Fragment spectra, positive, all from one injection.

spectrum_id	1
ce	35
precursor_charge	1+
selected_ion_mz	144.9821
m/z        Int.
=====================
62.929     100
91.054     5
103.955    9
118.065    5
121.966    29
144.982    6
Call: Likely inorganic or metal-containing ion. Retention 5.8 min.

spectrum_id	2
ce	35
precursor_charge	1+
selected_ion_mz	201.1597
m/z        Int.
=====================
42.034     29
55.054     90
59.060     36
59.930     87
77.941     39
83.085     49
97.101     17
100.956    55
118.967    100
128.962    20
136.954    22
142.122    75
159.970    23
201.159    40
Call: Best ion formula, uncertain: C10H21N2O2+. A better scan would help confirm this. Much of the strong signal is not assigned to this ion. The spectrum may be mixed. Retention 5.9 min.

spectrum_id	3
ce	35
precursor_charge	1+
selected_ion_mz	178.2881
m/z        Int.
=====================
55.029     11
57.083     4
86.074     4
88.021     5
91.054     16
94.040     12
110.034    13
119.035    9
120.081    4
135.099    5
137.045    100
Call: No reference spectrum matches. No formula scored well. Retention 4.5 min.

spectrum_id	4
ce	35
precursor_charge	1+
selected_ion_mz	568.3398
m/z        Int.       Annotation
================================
86.096     24         C5H12N+
104.107    75         C5H14NO+
125.000    12         C2H6O4P+
184.073    100        C5H15NO4P+
568.341    9          precursor
Call: Likely formula C30H50NO7P ([M+H]+, ion C30H51NO7P+). Class: Glycerophospholipids. Retention 5.1 min.

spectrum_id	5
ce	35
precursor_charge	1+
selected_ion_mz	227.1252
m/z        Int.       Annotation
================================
44.049     21         C2H6N+
114.066    100        C4H8N3O+
Call: The ion is C8H15N6O2+. Retention 4.5 min.

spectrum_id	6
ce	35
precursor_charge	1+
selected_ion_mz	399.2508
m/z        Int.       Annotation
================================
55.054     41         C4H7+
57.070     97         C4H9+
59.049     5          C3H7O+
83.085     35         C6H11+
85.028     10         C4H5O2+
98.984     24         H4O4P+
101.096    21         C6H13O+
112.050    27
114.066    39
125.000    5          C2H6O4P+
143.010    13         C2H8O5P+
154.061    67
199.073    100        C6H16O5P+
299.162    25
Call: Tentatively Tri(butoxyethyl)phosphate, CCCCOCCOP(=O)(OCCOCCCC)OCCOCCCC (C18H39O7P, [M+H]+). Class: Organic phosphoric acids and derivatives. Retention 4.6 min.
Ranked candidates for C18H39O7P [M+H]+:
- Tri(butoxyethyl)phosphate, CCCCOCCOP(=O)(OCCOCCCC)OCCOCCCC, p=0.52
- something else, p=0.48

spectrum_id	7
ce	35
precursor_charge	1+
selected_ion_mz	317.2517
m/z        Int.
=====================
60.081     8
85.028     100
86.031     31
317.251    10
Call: The ion is C17H34NO4+. What was isolated is the M+1 isotope of that ion. Retention 5.5 min.

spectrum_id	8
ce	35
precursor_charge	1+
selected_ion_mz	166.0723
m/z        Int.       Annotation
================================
42.034     46         C2H4N+
45.033     7          C2H5O+
55.029     12         C2H3N2+
67.029     11         C3H3N2+ (loss of C3H5N3O)
69.044     13         C3H5N2+ (loss of C3H3N3O)
79.029     10         C4H3N2+ (loss of C2H5N3O)
83.060     6          C4H7N2+ (loss of C2HN3O)
96.055     7          C4H6N3+ (loss of C2H2N2O)
107.023    17         C5H3N2O+ (loss of CH5N3)
124.050    46         C5H6N3O+ (loss of CH2N2)
124.086    30
142.061    10
149.045    29         C6H5N4O+ (loss of NH3)
166.072    100        precursor
Call: Tentatively 7-MeG, Cn1cnc2nc(N)nc(O)c21 (C6H7N5O, [M+H]+). Retention 5.3 min.
Ranked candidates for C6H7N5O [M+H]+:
- 7-MeG, Cn1cnc2nc(N)nc(O)c21, p=0.52
- 9-Methylguanine, Cn1cnc2c(O)nc(N)nc21, p=0.17
- 8-amino-6-methyl-1,7-dihydropurin-2-one, Cc1[nH]c(=O)nc2nc(N)[nH]c12, p=0.03
- something else, p=0.28

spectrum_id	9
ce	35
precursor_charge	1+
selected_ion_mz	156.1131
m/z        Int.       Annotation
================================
43.018     9          C2H3O+
44.049     14         C2H6N+
58.065     10         C3H8N+ (loss of C4H6N2O)
68.049     8          C4H6N+ (loss of C3H8N2O)
69.070     15         C5H9+ (loss of C2H5N3O)
70.065     17         C4H8N+ (loss of C3H6N2O)
80.049     27         C5H6N+ (loss of C2H8N2O)
82.052     8
86.096     97         C5H12N+ (loss of C2H2N2O)
95.060     7          C5H7N2+ (loss of C2H7NO)
97.076     100        C5H9N2+ (loss of C2H5NO)
111.091    8          C6H11N2+ (loss of CH3NO)
114.102    48         C5H12N3+ (loss of C2H2O)
156.113    47         precursor
Call: Likely formula C7H13N3O ([M+H]+, ion C7H14N3O+). Retention 5.2 min.

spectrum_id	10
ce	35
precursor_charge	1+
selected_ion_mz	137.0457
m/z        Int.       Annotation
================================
43.018     17         C2H3O+ (loss of C3H2N4)
55.029     29         C2H3N2+ (loss of C3H2N2O)
65.038     18
81.069     12
82.040     21         C3H4N3+ (loss of C2HNO)
92.057     16
94.040     28         C4H4N3+ (loss of HNCO)
94.065     68
95.060     17
110.035    37         C4H4N3O+ (loss of HCN)
110.060    15
119.035    26         C5H3N4+ (loss of H2O)
137.045    100        precursor
Call: Likely formula C5H4N4O ([M+H]+, ion C5H5N4O+). Class: Imidazopyrimidines. Retention 6.0 min.
Ranked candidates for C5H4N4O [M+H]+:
- Hypoxanthine, Oc1ncnc2nc[nH]c12, p=0.27
- Allopurinol, Oc1ncnc2n[nH]cc12, p=0.13
- 3H-[1,2,4]triazolo[1,5-c]pyrimidin-7-one, O=c1cc2nc[nH]n2cn1, p=0.09
- 8H-purin-2-ol, Oc1ncc2c(n1)=NCN=2, p=0.08
- something else, p=0.43

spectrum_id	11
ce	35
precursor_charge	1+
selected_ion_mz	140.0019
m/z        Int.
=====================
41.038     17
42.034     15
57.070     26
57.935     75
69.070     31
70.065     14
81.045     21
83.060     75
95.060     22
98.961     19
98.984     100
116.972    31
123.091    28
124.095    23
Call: Likely inorganic or metal-containing ion. Retention 5.1 min.

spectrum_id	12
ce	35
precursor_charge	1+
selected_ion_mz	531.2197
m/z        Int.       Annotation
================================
199.021    8          C6H8NaO6+
309.182    59         C19H26NaO2+
355.187    100        C20H28NaO4+
485.213    4          C25H34NaO8+ (loss of CH2O2)
531.219    84         precursor
Call: Likely formula C26H36O10 ([M+Na]+, ion C26H36NaO10+). Retention 5.9 min.

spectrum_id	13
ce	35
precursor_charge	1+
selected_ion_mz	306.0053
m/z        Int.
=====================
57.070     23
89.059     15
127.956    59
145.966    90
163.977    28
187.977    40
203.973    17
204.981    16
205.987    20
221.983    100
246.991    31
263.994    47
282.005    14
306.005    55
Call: Likely inorganic or metal-containing ion. Retention 4.8 min.

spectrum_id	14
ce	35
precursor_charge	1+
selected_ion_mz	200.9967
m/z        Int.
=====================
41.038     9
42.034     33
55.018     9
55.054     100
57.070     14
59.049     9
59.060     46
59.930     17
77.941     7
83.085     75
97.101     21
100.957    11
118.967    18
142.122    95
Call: Likely inorganic or metal-containing ion. A better scan would help confirm this. The spectrum may be mixed. Retention 6.0 min.

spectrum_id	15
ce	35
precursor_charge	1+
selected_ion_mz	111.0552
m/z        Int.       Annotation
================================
42.034     6          C2H4N+ (loss of C3H3NO)
54.034     5          C3H4N+ (loss of C2H3NO)
56.049     7          C3H6N+ (loss of C2HNO)
68.049     7          C4H6N+ (loss of HNCO)
70.065     7
81.044     17         C4H5N2+ (loss of CH2O)
82.052     100
83.060     49         C4H7N2+ (loss of CO)
111.055    47         precursor
Call: Tentatively Imidazole-4-acetaldehyde, O=CCc1c[nH]cn1 (C5H6N2O, [M+H]+). Class: Azoles. Retention 5.6 min.
Ranked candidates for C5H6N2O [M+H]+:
- Imidazole-4-acetaldehyde, O=CCc1c[nH]cn1, p=0.61
- something else, p=0.39

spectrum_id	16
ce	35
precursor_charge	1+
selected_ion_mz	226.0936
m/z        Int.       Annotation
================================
45.033     41         C2H5O+
91.054     4
102.968    6
110.034    9          C4H4N3O+
135.030    15         C5H3N4O+ (loss of C3H9NO2)
152.056    100        C5H6N5O+ (loss of C3H6O2)
153.040    13         C5H5N4O2+ (loss of C3H7NO)
Call: Tentatively Acyclovir, Nc1nc(O)c2ncn(COCCO)c2n1 or a related isomer (C8H11N5O3, [M+H]+). Class: Imidazopyrimidines. Retention 5.8 min.
Ranked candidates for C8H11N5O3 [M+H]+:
- Acyclovir, Nc1nc(O)c2ncn(COCCO)c2n1, p=0.33
- 2-amino-7-(2-hydroxyethoxymethyl)-1H-purin-6-one, Nc1nc2ncn(COCCO)c2c(=O)[nH]1, p=0.05
- Nc1nc2nn(COCCO)cc2c(=O)[nH]1, p=0.05
- 6-amino-7-(2-hydroxyethoxymethyl)-1H-purin-2-one, Nc1[nH]c(=O)nc2ncn(COCCO)c12, p=0.05
- 2-amino-9-[2-(hydroxymethoxy)ethyl]-1H-purin-6-one, Nc1nc2c(ncn2CCOCO)c(=O)[nH]1, p=0.04
- something else, p=0.48

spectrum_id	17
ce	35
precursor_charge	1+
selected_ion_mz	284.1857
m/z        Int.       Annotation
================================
59.060     68
60.081     10         C3H10N+
85.028     100        C4H5O2+
95.085     13         C7H11+
123.080    4          C8H11O+
152.056    13
284.185    4          precursor
Call: Best ion formula, uncertain: C15H26NO4+. Class: Fatty Acyls. Retention 5.9 min.

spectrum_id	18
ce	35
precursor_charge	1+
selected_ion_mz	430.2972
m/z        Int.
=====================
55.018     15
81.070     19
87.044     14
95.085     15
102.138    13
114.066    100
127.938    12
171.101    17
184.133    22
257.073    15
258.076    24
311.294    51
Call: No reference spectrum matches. No formula scored well. Low-mass fragments fit 171.101 C9H15O3+, 114.066 C4H8N3O+, 95.085 C7H11+, 87.044 C4H7O2+, 81.070 C6H9+, 55.018 C3H3O+. Retention 4.4 min.

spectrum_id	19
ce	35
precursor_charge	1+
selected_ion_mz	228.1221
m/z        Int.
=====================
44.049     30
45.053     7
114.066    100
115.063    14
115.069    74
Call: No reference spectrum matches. No formula scored well. Low-mass fragments fit 44.049 C2H6N+. The spectrum may be mixed. Retention 4.5 min.

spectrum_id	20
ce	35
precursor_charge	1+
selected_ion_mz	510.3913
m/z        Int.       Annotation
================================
60.081     6          C3H10N+
86.096     22         C5H12N+
104.107    100        C5H14NO+
125.000    10         C2H6O4P+
184.073    91         C5H15NO4P+
Call: Probably LPC O-18:0, C26H56NO6P, as [M+H]+. The spectrum may be mixed. Retention 5.5 min.

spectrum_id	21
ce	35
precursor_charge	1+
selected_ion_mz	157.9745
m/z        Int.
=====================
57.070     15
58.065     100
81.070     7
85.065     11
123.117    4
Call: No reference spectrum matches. No formula scored well. The spectrum may be mixed. Retention 5.9 min.

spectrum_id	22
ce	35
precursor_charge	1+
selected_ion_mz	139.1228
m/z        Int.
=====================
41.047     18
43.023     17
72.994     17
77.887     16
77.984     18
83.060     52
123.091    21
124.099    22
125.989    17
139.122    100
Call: The ion is C8H15N2+. Retention 4.9 min.

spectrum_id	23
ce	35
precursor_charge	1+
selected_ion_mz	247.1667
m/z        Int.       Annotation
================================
124.086    100        C6H10N3+
Call: Best ion formula, uncertain: C12H19N6+. Retention 5.0 min.

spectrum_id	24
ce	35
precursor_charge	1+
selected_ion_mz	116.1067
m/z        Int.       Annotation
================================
42.068     24
44.049     100        C2H6N+ (loss of C4H8O)
44.982     22
45.053     26
50.902     23
58.065     73         C3H8N+ (loss of C3H6O)
59.073     43
63.037     23
109.936    28
116.107    42         precursor
Call: Best ion formula, uncertain: C6H14NO+. The spectrum may be mixed. Retention 4.5 min.

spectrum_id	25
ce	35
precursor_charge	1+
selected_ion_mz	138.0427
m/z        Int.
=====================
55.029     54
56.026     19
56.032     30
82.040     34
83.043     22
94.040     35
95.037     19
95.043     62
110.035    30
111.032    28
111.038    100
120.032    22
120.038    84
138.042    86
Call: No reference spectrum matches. No formula scored well. Low-mass fragments fit 55.029 C2H3N2+. The spectrum may be mixed. Retention 4.8 min.

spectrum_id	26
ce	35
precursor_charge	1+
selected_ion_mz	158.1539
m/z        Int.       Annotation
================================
41.038     5          C3H5+
57.070     14         C4H9+
58.065     100        C3H8N+
67.054     5          C5H7+ (loss of C4H13NO)
81.070     6          C6H9+ (loss of C3H11NO)
85.064     11         C5H9O+ (loss of C4H11N)
102.091    4          C5H12NO+ (loss of C4H8)
158.153    32         precursor
Call: Likely 2,2,6,6-Tetramethyl-4-piperidinol, CC1(C)CC(O)CC(C)(C)N1 (C9H19NO, [M+H]+). Retention 5.1 min.
Ranked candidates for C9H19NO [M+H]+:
- 2,2,6,6-Tetramethyl-4-piperidinol, CC1(C)CC(O)CC(C)(C)N1, p=0.75
- something else, p=0.25

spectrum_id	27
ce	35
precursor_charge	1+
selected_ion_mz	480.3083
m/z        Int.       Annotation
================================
58.065     14         C3H8N+
59.060     8
62.060     38         C2H8NO+
69.070     15         C5H9+
81.070     14         C6H9+
83.085     11         C6H11+
95.085     10         C7H11+
109.101    6          C8H13+
121.101    7          C9H13+
140.143    11         C9H18N+
155.010    9          C3H8O5P+
309.297    16
339.288    13         C21H39O3+
340.292    100
Call: The ion is C23H47NO7P+. Class: Glycerophospholipids. Retention 5.6 min.

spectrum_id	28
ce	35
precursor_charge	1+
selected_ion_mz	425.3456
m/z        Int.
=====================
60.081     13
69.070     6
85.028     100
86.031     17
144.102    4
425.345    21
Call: The ion is C25H46NO4+. Class: Fatty Acyls. What was isolated is the M+1 isotope of that ion. Retention 5.3 min.

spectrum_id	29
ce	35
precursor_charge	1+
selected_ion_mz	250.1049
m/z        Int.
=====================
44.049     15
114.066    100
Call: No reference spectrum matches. No formula scored well. Low-mass fragments fit 114.066 C4H8N3O+, 44.049 C2H6N+. Retention 4.6 min.

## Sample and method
Organism or sample type: Homo sapiens
MS platform: Thermo Orbitrap Fusion Lumos Tribrid
Sample: clinical group: leukemia, short-term responder to CD19 CAR T therapy; treatment: CD19 CAR T cell therapy; material: bone marrow serum; time: day 28 after CAR T infusion; method: HILIC positive; outcome: Short term responders
Dataset: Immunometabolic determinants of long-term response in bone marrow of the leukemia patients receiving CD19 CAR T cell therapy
